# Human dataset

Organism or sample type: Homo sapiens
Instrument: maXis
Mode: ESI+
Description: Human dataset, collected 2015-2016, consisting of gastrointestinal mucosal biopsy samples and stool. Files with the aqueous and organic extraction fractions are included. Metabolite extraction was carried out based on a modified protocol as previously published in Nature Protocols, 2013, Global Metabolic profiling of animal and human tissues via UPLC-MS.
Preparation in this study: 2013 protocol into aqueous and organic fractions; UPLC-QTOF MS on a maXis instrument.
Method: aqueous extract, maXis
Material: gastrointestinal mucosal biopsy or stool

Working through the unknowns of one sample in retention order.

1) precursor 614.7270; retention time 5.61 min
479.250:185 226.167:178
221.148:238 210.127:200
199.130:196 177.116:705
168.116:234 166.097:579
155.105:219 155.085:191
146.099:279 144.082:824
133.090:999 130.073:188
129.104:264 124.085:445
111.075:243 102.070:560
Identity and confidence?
By mass alone: 155.085 C12H11+, 144.082 C10H10N+.

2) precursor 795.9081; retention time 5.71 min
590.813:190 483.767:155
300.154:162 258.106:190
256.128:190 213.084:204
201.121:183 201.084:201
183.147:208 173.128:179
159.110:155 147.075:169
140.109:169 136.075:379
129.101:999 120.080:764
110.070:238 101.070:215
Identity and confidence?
By mass alone: 101.070 C4H9N2O+.

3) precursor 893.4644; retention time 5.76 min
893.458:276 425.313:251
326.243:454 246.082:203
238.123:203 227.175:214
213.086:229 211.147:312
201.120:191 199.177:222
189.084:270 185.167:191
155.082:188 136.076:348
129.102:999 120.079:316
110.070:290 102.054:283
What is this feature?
By mass alone: 102.054 C4H8NO2+.

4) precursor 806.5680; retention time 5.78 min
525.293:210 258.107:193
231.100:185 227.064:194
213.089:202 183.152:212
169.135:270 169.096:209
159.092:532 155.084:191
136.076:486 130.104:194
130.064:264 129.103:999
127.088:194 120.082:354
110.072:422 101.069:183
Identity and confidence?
By mass alone: 169.135 C9H17N2O+, 127.088 C6H11N2O+.

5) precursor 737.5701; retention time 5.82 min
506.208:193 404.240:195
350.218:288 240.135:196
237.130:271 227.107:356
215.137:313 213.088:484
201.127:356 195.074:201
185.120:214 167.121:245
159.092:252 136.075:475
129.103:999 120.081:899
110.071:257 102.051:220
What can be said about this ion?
No annotation.

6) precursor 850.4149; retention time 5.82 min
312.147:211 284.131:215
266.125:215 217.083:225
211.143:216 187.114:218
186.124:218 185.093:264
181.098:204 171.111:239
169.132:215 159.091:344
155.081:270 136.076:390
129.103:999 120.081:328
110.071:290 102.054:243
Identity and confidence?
By mass alone: 102.054 C4H8NO2+.

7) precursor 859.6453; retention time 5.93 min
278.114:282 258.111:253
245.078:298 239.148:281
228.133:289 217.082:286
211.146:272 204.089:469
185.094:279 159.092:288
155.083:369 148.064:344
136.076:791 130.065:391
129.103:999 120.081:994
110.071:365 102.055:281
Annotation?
By mass alone: 130.065 C9H8N+, 102.055 C4H8NO2+.

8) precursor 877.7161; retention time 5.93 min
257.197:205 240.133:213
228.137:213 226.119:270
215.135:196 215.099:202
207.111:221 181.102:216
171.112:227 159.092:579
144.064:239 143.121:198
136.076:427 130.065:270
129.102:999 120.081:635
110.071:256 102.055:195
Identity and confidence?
By mass alone: 102.055 C4H8NO2+.

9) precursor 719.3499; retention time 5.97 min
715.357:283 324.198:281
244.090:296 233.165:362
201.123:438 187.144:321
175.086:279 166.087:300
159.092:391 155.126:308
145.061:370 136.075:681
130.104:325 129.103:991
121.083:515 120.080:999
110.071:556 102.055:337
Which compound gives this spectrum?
By mass alone: 102.055 C4H8NO2+.

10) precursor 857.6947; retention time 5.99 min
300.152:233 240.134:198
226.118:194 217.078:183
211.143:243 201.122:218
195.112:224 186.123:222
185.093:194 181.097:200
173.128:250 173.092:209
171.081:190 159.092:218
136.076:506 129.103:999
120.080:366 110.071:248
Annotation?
No confident match or formula.

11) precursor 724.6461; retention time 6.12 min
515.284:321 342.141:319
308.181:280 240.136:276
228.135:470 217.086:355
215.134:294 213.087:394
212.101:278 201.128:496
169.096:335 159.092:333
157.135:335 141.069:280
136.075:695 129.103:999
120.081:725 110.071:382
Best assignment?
By mass alone: 157.135 C8H17N2O+.

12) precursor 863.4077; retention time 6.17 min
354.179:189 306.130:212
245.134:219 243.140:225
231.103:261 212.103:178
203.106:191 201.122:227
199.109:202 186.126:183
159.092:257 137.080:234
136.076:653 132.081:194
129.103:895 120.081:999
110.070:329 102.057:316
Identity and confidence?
By mass alone: 132.081 C9H10N+.

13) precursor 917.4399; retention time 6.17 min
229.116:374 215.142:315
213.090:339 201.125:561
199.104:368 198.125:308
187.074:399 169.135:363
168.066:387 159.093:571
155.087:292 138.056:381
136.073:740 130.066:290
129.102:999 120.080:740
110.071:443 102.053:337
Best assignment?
By mass alone: 169.135 C9H17N2O+, 155.087 C12H11+, 130.066 C9H8N+.

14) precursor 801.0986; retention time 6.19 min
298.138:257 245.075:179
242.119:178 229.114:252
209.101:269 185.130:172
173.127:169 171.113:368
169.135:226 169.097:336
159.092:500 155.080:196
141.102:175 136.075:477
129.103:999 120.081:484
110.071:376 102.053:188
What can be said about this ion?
By mass alone: 169.135 C9H17N2O+.

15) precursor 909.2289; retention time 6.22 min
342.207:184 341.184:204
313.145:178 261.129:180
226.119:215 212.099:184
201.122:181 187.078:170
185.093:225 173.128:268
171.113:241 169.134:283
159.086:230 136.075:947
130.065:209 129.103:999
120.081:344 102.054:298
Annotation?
By mass alone: 102.054 C4H8NO2+.
